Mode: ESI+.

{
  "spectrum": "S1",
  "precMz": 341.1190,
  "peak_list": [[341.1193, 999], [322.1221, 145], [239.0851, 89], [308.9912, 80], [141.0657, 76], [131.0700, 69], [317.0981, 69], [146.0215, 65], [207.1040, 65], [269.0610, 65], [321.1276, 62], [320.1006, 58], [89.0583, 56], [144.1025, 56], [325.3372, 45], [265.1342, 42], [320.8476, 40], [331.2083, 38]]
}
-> By mass alone: 144.1025 C7H14NO2+, 141.0657 C6H9N2O2+. Eluted at 2.2 min.

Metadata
Sample origin: Homo sapiens
Mass spectrometer: maXis impact HD
Sample: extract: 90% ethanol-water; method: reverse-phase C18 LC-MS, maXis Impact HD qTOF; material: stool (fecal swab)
Data set: American Gut Phase 1 - Metabolomics
